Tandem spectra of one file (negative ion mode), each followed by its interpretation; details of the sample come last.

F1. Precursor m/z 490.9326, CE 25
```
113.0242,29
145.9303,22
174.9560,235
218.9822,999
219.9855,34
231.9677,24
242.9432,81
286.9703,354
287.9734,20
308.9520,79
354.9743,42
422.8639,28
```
Likely inorganic or metal-containing ion.

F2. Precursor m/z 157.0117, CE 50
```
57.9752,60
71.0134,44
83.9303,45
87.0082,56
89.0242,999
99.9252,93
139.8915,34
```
Fragments with one fitting formula: 89.0242 C3H5O3-, 87.0082 C3H3O3-. Commonly read as 89.0242 (lactate), though other structures fit. No confident formula. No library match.

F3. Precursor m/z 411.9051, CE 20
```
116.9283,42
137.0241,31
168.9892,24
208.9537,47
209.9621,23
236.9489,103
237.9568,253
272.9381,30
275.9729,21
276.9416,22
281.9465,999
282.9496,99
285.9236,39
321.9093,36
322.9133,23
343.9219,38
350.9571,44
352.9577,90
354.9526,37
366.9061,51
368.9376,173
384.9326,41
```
Likely inorganic or metal-containing ion.

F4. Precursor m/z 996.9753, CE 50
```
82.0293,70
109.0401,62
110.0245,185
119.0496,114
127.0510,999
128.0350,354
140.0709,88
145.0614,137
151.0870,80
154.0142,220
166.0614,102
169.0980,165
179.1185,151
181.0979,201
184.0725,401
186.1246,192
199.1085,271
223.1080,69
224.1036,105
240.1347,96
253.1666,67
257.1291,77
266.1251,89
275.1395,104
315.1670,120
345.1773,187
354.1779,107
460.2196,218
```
Fragments with one fitting formula: 169.0980 C8H13N2O2-, 154.0142 C6H4NO4-, 145.0614 C5H9N2O3-, 128.0350 C5H6NO3-, 127.0510 C5H7N2O2-, 110.0245 C5H4NO2-, 109.0401 C5H5N2O-, 82.0293 C4H4NO-. No confident formula. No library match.

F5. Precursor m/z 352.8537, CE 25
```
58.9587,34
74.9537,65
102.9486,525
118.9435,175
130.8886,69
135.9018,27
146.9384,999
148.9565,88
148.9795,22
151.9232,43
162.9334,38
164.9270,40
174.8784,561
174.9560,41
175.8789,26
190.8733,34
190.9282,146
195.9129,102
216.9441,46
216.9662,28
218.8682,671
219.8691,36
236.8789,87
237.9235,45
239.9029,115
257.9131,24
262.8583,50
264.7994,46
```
Likely inorganic or metal-containing ion.

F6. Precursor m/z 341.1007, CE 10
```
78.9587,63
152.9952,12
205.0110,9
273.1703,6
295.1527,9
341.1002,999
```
Tentative composition C12H22O9P-.
Peak formulas, by exact mass: m/z 78.9587 O3P-; m/z 152.9952 C3H6O5P-; m/z 205.0110 C3H10O8P-; m/z 341.1002 precursor

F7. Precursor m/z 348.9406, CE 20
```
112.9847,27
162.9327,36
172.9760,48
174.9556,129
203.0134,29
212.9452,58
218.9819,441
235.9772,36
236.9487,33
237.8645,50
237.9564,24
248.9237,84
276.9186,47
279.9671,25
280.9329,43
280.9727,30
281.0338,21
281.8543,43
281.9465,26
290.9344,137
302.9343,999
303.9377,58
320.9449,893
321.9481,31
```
Likely inorganic or metal-containing ion.

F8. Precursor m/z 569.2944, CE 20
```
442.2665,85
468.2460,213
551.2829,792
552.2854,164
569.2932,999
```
Neutral losses: H2O to 551.2829. Candidate ion formulas, none certain: C31H39F2N4O4- (score 0.12, explains 81%). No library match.

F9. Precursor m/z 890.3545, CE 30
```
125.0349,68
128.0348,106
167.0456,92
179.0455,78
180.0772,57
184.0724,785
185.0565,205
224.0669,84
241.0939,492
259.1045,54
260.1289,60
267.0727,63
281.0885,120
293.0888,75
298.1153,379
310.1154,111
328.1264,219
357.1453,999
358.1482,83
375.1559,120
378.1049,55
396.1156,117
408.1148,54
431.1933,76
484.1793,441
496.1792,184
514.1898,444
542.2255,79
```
Fragments with one fitting formula: 128.0348 C5H6NO3-, 125.0349 C5H5N2O2-. No confident formula. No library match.

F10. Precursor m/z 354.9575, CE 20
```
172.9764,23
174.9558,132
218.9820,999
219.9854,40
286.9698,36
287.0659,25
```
Likely inorganic or metal-containing ion.

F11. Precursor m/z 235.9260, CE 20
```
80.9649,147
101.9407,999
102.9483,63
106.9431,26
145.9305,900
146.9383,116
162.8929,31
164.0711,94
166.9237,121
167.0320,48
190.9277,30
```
Likely inorganic or metal-containing ion.

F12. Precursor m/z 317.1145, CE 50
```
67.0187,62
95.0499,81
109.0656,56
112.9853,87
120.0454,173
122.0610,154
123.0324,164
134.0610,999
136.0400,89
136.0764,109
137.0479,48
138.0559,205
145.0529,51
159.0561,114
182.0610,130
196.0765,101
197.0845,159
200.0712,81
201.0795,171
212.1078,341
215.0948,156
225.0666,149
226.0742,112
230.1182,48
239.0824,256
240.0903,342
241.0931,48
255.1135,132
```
[M-H]- of C16H18N2O5; a weak lead is C=CC1=C(C)C(O)(C=C2NC(=O)C(CCC(=O)O)=C2C)NC1=O or something close to it. A better scan would help confirm this.
Peak formulas, by exact mass: m/z 67.0187 C4H3O-; m/z 95.0499 C6H7O-; m/z 109.0656 C7H9O-; m/z 120.0454 C7H6NO-; m/z 122.0610 C7H8NO-; m/z 123.0324 C6H5NO2-•; m/z 134.0610 C8H8NO-; m/z 136.0400 C7H6NO2-; m/z 136.0764 C8H10NO-; m/z 138.0559 C7H8NO2-; m/z 159.0561 C9H7N2O-; m/z 182.0610 C12H8NO-; m/z 196.0765 C13H10NO-; m/z 197.0845 C13H11NO-•; m/z 200.0712 C12H10NO2-; m/z 201.0795 C12H11NO2-•; m/z 212.1078 C14H14NO-; m/z 215.0948 C13H13NO2-•; m/z 225.0666 C13H9N2O2- loss of C3H8O3; m/z 226.0742 C13H10N2O2-•; m/z 230.1182 C14H16NO2- loss of C2HNO3; m/z 239.0824 C14H11N2O2- loss of C2H6O3; m/z 240.0903 C14H12N2O2-•; m/z 255.1135 C15H15N2O2- loss of CH2O3
Structure candidates for C16H18N2O5 [M-H]-, most likely first: 7% C=CC1=C(C)C(O)(C=C2NC(=O)C(CCC(=O)O)=C2C)NC1=O; 6% C=CC1=C(C)C(=O)NC1(O)C=C1NC(=O)C(CCC(=O)O)=C1C; 3% C=CC1=C(C)C(=CC2(O)NC(=O)C(CCC(=O)O)=C2C)NC1=O; 84% other

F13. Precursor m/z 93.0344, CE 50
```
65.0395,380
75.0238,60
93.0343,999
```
Tentatively Phenol, Oc1ccccc1 (C6H6O, [M-H]-).
Peak formulas, by exact mass: m/z 65.0395 C5H5- loss of CO; m/z 93.0343 precursor
Structure candidates for C6H6O [M-H]-, most likely first: 62% Phenol, Oc1ccccc1; 7% cyclopenta-2,4-dien-1-ylidenemethanol, OC=C1C=CC=C1; 31% other

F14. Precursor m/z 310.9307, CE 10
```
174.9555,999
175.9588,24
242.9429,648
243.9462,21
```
Likely inorganic or metal-containing ion.

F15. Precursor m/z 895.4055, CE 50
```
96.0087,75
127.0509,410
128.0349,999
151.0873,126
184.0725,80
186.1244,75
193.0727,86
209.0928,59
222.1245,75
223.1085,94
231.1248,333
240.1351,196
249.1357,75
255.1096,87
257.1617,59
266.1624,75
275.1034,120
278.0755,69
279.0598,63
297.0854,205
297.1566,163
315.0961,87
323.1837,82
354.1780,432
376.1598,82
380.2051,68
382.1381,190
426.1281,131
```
Fragments with one fitting formula: 151.0873 C8H11N2O-, 128.0349 C5H6NO3-, 127.0509 C5H7N2O2-, 96.0087 C4H2NO2-. No confident formula. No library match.

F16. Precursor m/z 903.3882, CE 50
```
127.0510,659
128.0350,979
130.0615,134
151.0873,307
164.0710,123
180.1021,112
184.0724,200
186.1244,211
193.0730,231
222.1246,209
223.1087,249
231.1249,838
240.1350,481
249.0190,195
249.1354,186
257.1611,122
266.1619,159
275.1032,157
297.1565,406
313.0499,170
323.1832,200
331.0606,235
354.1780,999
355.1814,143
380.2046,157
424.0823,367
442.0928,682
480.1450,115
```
Fragments with one fitting formula: 151.0873 C8H11N2O-, 128.0350 C5H6NO3-, 127.0510 C5H7N2O2-. No confident formula. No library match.

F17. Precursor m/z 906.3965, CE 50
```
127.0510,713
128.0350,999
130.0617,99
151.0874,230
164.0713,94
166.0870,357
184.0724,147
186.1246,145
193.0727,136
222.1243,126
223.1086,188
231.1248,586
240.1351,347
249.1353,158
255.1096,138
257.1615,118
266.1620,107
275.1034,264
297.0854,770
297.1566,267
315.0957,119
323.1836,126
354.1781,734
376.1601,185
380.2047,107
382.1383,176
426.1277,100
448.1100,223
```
Fragments with one fitting formula: 151.0874 C8H11N2O-, 128.0350 C5H6NO3-, 127.0510 C5H7N2O2-. No confident formula. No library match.

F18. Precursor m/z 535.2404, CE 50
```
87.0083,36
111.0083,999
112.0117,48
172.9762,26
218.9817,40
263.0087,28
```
Tentative composition C24H39O13-.
Peak formulas, by exact mass: m/z 111.0083 C5H3O3-

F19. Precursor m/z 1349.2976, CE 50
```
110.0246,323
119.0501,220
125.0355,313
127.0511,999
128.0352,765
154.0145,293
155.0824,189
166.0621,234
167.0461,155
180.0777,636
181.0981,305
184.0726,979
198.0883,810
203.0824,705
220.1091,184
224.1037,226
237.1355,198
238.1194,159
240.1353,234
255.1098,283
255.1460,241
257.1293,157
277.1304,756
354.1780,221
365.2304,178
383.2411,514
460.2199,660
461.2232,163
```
Fragments with one fitting formula: 155.0824 C7H11N2O2-, 154.0145 C6H4NO4-, 128.0352 C5H6NO3-, 127.0511 C5H7N2O2-, 125.0355 C5H5N2O2-, 110.0246 C5H4NO2-. No confident formula. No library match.

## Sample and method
Organism listed for the study: Homo sapiens
Project: Recurrent unidentified spectra of human plasma (consensus spectra)
